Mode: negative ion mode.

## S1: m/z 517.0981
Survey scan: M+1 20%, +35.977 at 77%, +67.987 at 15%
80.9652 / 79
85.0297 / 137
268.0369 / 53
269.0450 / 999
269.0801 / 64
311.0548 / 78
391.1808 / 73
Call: [M-H]- of C24H22O13; probably O=C(O)CC(=O)OCC1OC(Oc2cc(O)c3c(=O)cc(-c4ccc(O)cc4)oc3c2)C(O)C(O)C1O or a near isomer. Estimated probability 0.87. tR 233 s. Collision energy 30.
Assigned peaks: 85.0297 C4H5O2-; 269.0450 C15H9O5-; 311.0548 C17H11O6-

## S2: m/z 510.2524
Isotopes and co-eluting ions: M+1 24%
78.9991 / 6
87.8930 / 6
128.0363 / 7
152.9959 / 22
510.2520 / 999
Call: Tentative composition C26H40NO7S-. This ion alone may not settle the call. tR 228 s. Collision energy 30.

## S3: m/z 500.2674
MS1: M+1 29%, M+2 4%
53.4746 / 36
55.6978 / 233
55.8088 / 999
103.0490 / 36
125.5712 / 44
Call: Tentative composition C25H42NO7S-. A better scan would help confirm this. Much of the strong signal is not assigned to this ion. tR 228 s. Collision energy 30.

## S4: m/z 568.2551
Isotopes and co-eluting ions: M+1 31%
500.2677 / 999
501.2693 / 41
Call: Tentative composition C26H43NNaO9S-. This ion alone may not settle the call. Estimated probability 0.64. tR 228 s. Collision energy 30.
Assigned peaks: 500.2677 C25H42NO7S- loss of CHNaO2

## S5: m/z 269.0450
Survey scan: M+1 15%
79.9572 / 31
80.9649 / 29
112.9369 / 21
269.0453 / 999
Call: Composition C15H9O5-; not identified further. May be an in-source fragment. tR 236 s. Collision energy 30.

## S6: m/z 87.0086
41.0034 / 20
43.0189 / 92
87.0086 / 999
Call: Composition C3H3O3-; not identified further. Estimated probability 1.00. tR 236 s. Collision energy 30.
Assigned peaks: 41.0034 C2HO- loss of CH2O2; 43.0189 C2H3O- loss of CO2; 87.0086 C3H3O3- precursor

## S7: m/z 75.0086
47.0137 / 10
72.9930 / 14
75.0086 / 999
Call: Composition C2H3O3-; not identified further. A better scan would help confirm this. tR 229 s. Collision energy 30.

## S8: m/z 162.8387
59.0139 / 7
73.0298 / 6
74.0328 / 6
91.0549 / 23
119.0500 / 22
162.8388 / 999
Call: Formula: undetermined. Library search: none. tR 230 s. Collision energy 30.

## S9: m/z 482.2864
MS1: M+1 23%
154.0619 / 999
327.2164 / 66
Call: Tentative composition C24H40N3O7-. Estimated probability 0.53. tR 229 s. Collision energy 30.
Assigned peaks: 154.0619 C6H8N3O2-; 327.2164 C18H31O5-

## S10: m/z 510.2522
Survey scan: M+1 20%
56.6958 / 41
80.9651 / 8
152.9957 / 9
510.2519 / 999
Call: Tentative composition C26H40NO7S-. This ion alone may not settle the call. tR 233 s. Collision energy 30.

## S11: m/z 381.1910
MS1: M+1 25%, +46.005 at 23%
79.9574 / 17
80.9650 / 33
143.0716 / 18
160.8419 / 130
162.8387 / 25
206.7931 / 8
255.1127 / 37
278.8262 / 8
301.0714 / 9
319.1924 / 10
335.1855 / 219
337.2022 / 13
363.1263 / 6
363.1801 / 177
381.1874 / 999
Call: Losses from the precursor: H2O to 363.1801, CH2O2 to 335.1855. Formula: undetermined. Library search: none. tR 229 s. Collision energy 30.

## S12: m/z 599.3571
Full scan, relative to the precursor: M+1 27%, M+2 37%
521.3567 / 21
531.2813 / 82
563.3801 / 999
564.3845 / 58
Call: Tentative composition C30H52ClN4O6-. Estimated probability 0.54. tR 235 s. Collision energy 30.
Assigned peaks: 563.3801 C30H51N4O6- loss of HCl

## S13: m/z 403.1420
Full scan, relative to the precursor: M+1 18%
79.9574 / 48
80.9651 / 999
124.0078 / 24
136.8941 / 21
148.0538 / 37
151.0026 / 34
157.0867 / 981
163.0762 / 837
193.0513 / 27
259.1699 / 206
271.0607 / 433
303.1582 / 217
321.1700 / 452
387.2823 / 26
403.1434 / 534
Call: Ranked ion formulas (unconfirmed): C18H27O8S- (75% of fragment height). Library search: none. tR 227 s. Collision energy 30.

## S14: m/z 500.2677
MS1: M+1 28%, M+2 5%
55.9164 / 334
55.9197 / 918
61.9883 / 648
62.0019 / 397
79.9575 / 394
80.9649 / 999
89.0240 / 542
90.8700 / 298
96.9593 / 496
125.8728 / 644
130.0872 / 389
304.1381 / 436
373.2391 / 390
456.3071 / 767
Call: Tentative composition C25H42NO7S-. tR 227 s. Collision energy 30.

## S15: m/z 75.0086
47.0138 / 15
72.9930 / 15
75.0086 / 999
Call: Composition C2H3O3-; not identified further. A better scan would help confirm this. tR 234 s. Collision energy 30.

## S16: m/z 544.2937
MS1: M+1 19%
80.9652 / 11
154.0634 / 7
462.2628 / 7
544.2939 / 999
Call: C27H46NO8S-; most likely C26H45NO6S as [M+HCOO]-. No structure assigned. Likely class: Steroids and steroid derivatives. This ion alone may not settle the call. Estimated probability 0.86. tR 237 s. Collision energy 30.
Assigned peaks: 80.9652 HO3S-; 154.0634 C8H10O3-•; 544.2939 C27H46NO8S- precursor

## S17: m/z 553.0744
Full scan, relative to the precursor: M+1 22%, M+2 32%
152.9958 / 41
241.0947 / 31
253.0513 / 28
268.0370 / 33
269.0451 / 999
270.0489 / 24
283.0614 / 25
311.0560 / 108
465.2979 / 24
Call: [M+Cl]- of C24H22O13; a weak lead is Malonylgenistin, O=C(O)CC(=O)OCC1OC(Oc2cc(O)c3c(=O)c(-c4ccc(O)cc4)coc3c2)C(O)C(O)C1O or something close to it. Likely class: Isoflavonoids. Estimated probability 0.51. tR 233 s. Collision energy 30.
Assigned peaks: 152.9958 C4H6ClO4-; 269.0451 C15H9O5-; 311.0560 C17H11O6-
Chance of each structure for C24H22O13 [M+Cl]-: 0.24 Malonylgenistin, O=C(O)CC(=O)OCC1OC(Oc2cc(O)c3c(=O)c(-c4ccc(O)cc4)coc3c2)C(O)C(O)C1O; 0.03 O=C(O)CC(=O)OCC1OC(Oc2ccc(-c3coc4cc(O)cc(O)c4c3=O)cc2)C(O)C(O)C1O; 0.73 other

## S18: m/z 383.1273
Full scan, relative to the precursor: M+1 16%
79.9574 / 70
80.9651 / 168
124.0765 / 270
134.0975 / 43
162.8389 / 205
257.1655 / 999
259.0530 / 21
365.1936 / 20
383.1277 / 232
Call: Ranked ion formulas (unconfirmed): C17H23N2O6S- (81% of fragment height). Top candidate: [M-H]- of C17H24N2O6S. Assuming C17H23N2O6S-: fragments: 257.1655 C16H21N2O-, 134.0975 C9H12N-, 124.0765 C7H10NO-, 80.9651 HO3S-. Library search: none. tR 228 s. Collision energy 30.

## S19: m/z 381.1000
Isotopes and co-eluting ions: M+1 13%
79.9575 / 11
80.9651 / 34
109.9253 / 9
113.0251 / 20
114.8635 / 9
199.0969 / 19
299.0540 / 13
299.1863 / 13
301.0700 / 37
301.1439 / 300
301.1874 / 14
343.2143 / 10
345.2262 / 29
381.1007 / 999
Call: C18H21O7S-; most likely C18H22O7S as [M-H]-. No structure assigned. Estimated probability 0.87. tR 234 s. Collision energy 30.
Assigned peaks: 80.9651 HO3S-; 113.0251 C5H5O3-; 199.0969 C10H15O4-; 301.1439 C18H21O4- loss of SO3; 381.1007 C18H21O7S- precursor

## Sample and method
Species: Mus musculus
MS platform: Thermo Orbitrap Exploris 120
Run details: extract: 80% methanol-water; dose: 24 mg/kg; material: ileal contents; strain: C57BL/6J; treatment: sodium fluoride (gavage); time: 8 weeks
Dataset: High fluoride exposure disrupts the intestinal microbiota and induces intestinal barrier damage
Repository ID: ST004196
